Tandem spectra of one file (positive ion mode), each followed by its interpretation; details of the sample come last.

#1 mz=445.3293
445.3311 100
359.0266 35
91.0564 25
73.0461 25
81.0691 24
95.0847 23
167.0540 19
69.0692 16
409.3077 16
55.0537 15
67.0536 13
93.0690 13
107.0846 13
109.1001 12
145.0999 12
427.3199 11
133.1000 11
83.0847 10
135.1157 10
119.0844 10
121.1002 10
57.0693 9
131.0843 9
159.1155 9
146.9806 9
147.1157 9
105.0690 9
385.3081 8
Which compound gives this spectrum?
Neutral losses: 2 H2O to 409.3077, C2H4O2 to 385.3081. Low-mass fragments fit 159.1155 C12H15+, 147.1157 C11H15+, 145.0999 C11H13+, 135.1157 C10H15+, 133.1000 C10H13+, 131.0843 C10H11+, 121.1002 C9H13+, 119.0844 C9H11+, 109.1001 C8H13+, 107.0846 C8H11+, 105.0690 C8H9+, 95.0847 C7H11+, 93.0690 C7H9+, 83.0847 C6H11+, 81.0691 C6H9+, 69.0692 C5H9+, 67.0536 C5H7+, 57.0693 C4H9+, 55.0537 C4H7+. No confident formula. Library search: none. Retention 13.5 min.

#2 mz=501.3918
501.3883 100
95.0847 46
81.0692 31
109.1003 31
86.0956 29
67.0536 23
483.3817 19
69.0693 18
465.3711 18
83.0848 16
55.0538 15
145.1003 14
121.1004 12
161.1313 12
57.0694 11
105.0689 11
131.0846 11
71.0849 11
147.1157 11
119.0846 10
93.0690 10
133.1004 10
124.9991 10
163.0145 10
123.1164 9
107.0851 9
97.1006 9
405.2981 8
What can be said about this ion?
Low-mass fragments fit 161.1313 C12H17+, 147.1157 C11H15+, 145.1003 C11H13+, 133.1004 C10H13+, 131.0846 C10H11+, 123.1164 C9H15+, 121.1004 C9H13+, 119.0846 C9H11+, 109.1003 C8H13+, 107.0851 C8H11+, 105.0689 C8H9+, 97.1006 C7H13+, 95.0847 C7H11+, 93.0690 C7H9+, 86.0956 C5H12N+, 83.0848 C6H11+, 81.0692 C6H9+, 71.0849 C5H11+, 69.0693 C5H9+, 67.0536 C5H7+, 57.0694 C4H9+, 55.0538 C4H7+. No confident formula. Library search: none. Retention 13.5 min.

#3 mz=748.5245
386.2756 100
387.2808 97
67.0536 89 C5H7+
91.0533 77 C7H7+
79.0534 65 C6H7+
93.0690 63 C7H9+
81.0691 61 C6H9+
146.9806 56
385.2720 53 C25H37O3+
95.0846 53 C7H11+
105.0690 45 C8H9+
119.0845 43 C9H11+
107.0846 38 C8H11+
266.2827 37 C18H36N+
364.2598 36 C25H34NO+
365.2629 34
267.2861 30
69.0692 29 C5H9+
55.0538 29 C4H7+
361.2714 28 C23H37O3+
131.0845 27 C10H11+
133.1001 26 C10H13+
184.0719 23 C5H15NO4P+
121.1000 23 C9H13+
145.1003 21 C11H13+
117.0688 19 C9H9+
366.2658 19
92.0567 19
What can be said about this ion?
Best ion formula, uncertain: C43H75NO7P+. Estimated probability 0.84. Retention 13.5 min.

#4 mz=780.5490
184.0724 100 C5H15NO4P+
146.9808 22
86.0956 21 C5H12N+
124.9989 7 C2H6O4P+
597.4855 5
Annotation?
A weak lead: PC 36:5, C44H78NO8P, [M+H]+. Estimated probability 0.68. Retention 13.5 min.

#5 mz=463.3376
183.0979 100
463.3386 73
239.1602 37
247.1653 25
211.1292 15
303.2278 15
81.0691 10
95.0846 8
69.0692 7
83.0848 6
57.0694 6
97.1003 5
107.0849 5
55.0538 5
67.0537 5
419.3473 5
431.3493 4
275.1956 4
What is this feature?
Low-mass fragments fit 107.0849 C8H11+, 97.1003 C7H13+, 95.0846 C7H11+, 83.0848 C6H11+, 81.0691 C6H9+, 69.0692 C5H9+, 57.0694 C4H9+. No confident formula. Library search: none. Retention 13.5 min.

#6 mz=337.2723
81.0691 100 C6H9+
95.0846 95 C7H11+
67.0536 86 C5H7+
337.2726 65 precursor
69.0692 58 C5H9+
55.0537 56 C4H7+
109.1002 41 C8H13+
57.0330 41 C3H5O+
83.0847 37 C6H11+
93.0690 27 C7H9+
97.1002 21 C7H13+
79.0535 20 C6H7+
123.1158 19 C9H15+
107.0845 18 C8H11+
57.0693 16 C4H9+
121.1001 16 C9H13+
133.1001 15 C10H13+
91.0534 12 C7H7+
263.2357 12 C18H31O+ (loss of C3H6O2)
119.0847 11 C9H11+
97.0641 10 C6H9O+
105.0689 9 C8H9+
135.1158 9 C10H15+
147.1159 9 C11H15+ (loss of C10H22O3)
137.1316 8 C10H17+
161.1313 8 C12H17+ (loss of C9H20O3)
149.1314 7 C11H17+ (loss of C10H20O3)
175.1469 6 C13H19+ (loss of C8H18O3)
Best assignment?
Likely the lipid MG 18:2 (C21H38O4, [M+H-H2O]+). Estimated probability 0.70. Retention 13.5 min.

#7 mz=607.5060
81.0690 100 C6H9+
279.2669 100 C19H35O+
67.0536 93 C5H7+
95.0846 87 C7H11+
79.0534 78 C6H7+
93.0690 75 C7H9+
69.0328 66 C4H5O+
69.0692 65 C5H9+
55.0537 58 C4H7+
57.0693 54 C4H9+
91.0533 50 C7H7+
97.0638 47 C6H9O+
83.0847 43 C6H11+
121.1001 42 C9H13+
107.0845 42 C8H11+
109.1001 40 C8H13+
97.1002 36 C7H13+
135.1156 31 C10H15+
71.0848 28 C5H11+
131.0846 22 C10H11+
105.0688 22 C8H9+
119.0845 21 C9H11+
83.0483 21 C5H7O+
117.0689 21 C9H9+
145.1001 16 C11H13+
85.1003 16 C6H13+
71.0483 13 C4H7O+
184.0721 13
Annotation?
Best ion formula, uncertain: C41H67O3+. Retention 13.6 min.

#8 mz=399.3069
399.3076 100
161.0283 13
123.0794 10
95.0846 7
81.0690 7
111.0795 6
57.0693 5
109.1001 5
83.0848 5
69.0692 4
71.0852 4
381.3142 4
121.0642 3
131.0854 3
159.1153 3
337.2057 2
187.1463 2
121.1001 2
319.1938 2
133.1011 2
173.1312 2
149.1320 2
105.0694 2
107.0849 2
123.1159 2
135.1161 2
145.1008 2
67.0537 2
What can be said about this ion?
Low-mass fragments fit 173.1312 C13H17+, 159.1153 C12H15+, 135.1161 C10H15+, 123.1159 C9H15+, 123.0794 C8H11O+, 121.1001 C9H13+, 121.0642 C8H9O+, 111.0795 C7H11O+, 109.1001 C8H13+, 107.0849 C8H11+, 105.0694 C8H9+, 95.0846 C7H11+, 83.0848 C6H11+, 81.0690 C6H9+, 71.0852 C5H11+, 69.0692 C5H9+, 67.0537 C5H7+, 57.0693 C4H9+. No confident formula. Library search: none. Retention 13.6 min.

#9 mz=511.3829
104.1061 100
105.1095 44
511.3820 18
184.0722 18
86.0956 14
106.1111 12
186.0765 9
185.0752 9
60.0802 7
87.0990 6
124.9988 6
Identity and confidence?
Low-mass fragments fit 104.1061 C5H14NO+, 86.0956 C5H12N+, 60.0802 C3H10N+. No confident formula. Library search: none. Retention 13.6 min.

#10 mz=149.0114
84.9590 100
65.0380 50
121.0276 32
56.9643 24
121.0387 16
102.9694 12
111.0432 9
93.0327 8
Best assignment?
Probably not a sample metabolite as such: calcium adduct ion, CaC3H9O4+. A better scan would help confirm this. Estimated probability 0.94. Retention 13.6 min.

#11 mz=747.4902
146.9810 100 C2H5NaO4P+
184.0726 26
623.4993 23
95.0849 10 C7H11+
81.0694 9 C6H9+
67.0538 8 C5H7+
601.5174 8
57.0696 6 C4H9+
93.0693 6 C7H9+
69.0694 5 C5H9+
71.0851 5 C5H11+
109.1006 4 C8H13+
79.0537 4 C6H7+
What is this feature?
Best ion formula, uncertain: C41H73NaO8P+. Another ion of the same compound would help confirm this. Estimated probability 0.83. Retention 13.6 min.

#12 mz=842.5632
184.0724 100
146.9808 95 C2H5NaO4P+
86.0956 71 C5H12N+
659.5004 42 C44H67O4+ (loss of C3H15NNaO4P)
71.0722 11
57.0694 10 C4H9+
91.0535 9 C7H7+
71.0849 9 C5H11+
124.9985 9
55.0538 9 C4H7+
81.0691 8 C6H9+
97.1002 8 C7H13+
783.4918 8
83.0852 8 C6H11+
67.0538 7 C5H7+
637.5132 7
93.0690 6 C7H9+
69.0694 6 C5H9+
79.0537 6 C6H7+
95.0847 6 C7H11+
85.1006 5 C6H13+
56.0490 5 C3H6N+
119.0844 4 C9H11+
131.0848 4 C10H11+
Identity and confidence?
Best ion formula, uncertain: C47H82NNaO8P+. Likely class: Glycerophospholipids. Estimated probability 0.84. Retention 13.6 min.

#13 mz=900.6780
146.9808 100 C2H5NaO4P+
86.0957 68 C5H12N+
69.0693 33 C5H9+
83.0848 32 C6H11+
97.1004 30 C7H13+
184.0724 30
57.0695 25 C4H9+
55.0539 23 C4H7+
717.6144 19 C49H81O3+ (loss of C3H15NNaO4P)
841.5976 14
71.0849 14 C5H11+
111.1162 13 C8H15+
95.0851 11 C7H11+
71.0727 10
85.1006 10 C6H13+
57.0331 10 C3H5O+
67.0537 9 C5H7+
81.0695 8 C6H9+
774.0787 6
466.4835 6
109.1006 5 C8H13+
124.9982 5
151.8175 5
210.2091 5
201.9897 5
What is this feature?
Likely the lipid PC O-44:5 (C52H96NO7P, [M+Na]+). Another ion of the same compound would help confirm this. Estimated probability 0.90. Retention 13.6 min.

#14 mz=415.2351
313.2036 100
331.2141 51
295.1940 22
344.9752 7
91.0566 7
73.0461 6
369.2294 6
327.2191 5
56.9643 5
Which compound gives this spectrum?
Ranked ion formulas (unconfirmed): C19H35N4O4S+ 0.36. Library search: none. Retention 13.6 min.

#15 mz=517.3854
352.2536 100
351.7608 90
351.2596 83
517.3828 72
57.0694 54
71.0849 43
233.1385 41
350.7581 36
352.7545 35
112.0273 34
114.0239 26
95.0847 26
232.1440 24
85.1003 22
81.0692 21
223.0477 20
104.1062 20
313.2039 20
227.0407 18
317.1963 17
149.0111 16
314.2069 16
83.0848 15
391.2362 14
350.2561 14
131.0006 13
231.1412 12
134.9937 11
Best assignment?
Low-mass fragments fit 104.1062 C5H14NO+, 95.0847 C7H11+, 85.1003 C6H13+, 83.0848 C6H11+, 81.0692 C6H9+, 71.0849 C5H11+, 57.0694 C4H9+. No confident formula. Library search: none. Retention 13.6 min.

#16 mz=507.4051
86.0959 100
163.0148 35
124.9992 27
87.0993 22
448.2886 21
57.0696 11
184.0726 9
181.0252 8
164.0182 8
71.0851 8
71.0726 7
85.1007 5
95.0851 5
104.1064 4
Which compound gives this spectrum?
Low-mass fragments fit 86.0959 C5H12N+, 71.0851 C5H11+, 57.0696 C4H9+. No confident formula. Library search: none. Retention 13.6 min.

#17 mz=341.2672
57.0694 100 C4H9+
71.0849 57 C5H11+
85.1004 28 C6H13+
58.0727 22
95.0847 21 C7H11+
72.0882 20
57.0330 19 C3H5O+
81.0691 17 C6H9+
83.0847 12 C6H11+
69.0692 11 C5H9+
86.1037 11
109.1003 10 C8H13+
96.0881 9
67.0536 9 C5H7+
55.0537 8 C4H7+
97.1003 7 C7H13+
91.0565 5
82.0725 5
123.1158 4 C9H15+
110.1034 4
84.0880 4
Identity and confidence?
Best ion formula, uncertain: C20H37O4+. The call may need more than this one scan. Estimated probability 0.68. Retention 13.6 min.

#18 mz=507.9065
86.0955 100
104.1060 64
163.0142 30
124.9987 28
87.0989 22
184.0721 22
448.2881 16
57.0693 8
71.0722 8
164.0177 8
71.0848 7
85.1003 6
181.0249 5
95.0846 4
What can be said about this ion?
Low-mass fragments fit 104.1060 C5H14NO+, 86.0955 C5H12N+, 85.1003 C6H13+, 71.0848 C5H11+, 57.0693 C4H9+. No confident formula. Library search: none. Retention 13.6 min.

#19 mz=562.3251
104.1061 100 C5H14NO+
86.0956 22 C5H12N+
503.2507 13 C23H45KO7P+ (loss of C3H9N)
562.3170 5 precursor
198.9669 4
Identity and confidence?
A weak lead: LPC 18:0, C26H54NO7P, [M+K]+. Estimated probability 0.56. Retention 13.7 min.

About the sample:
Organism or sample type: Homo sapiens
Acquired on: Orbitrap Fusion Lumos
Preparation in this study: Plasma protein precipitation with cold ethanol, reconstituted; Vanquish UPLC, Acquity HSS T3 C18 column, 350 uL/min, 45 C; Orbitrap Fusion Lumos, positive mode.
Extract: cold ethanol protein precipitation
Material: plasma (NIST RM 8231 suite)
Group: suite 3 material A
Method: C18 HSS T3, positive mode
Project: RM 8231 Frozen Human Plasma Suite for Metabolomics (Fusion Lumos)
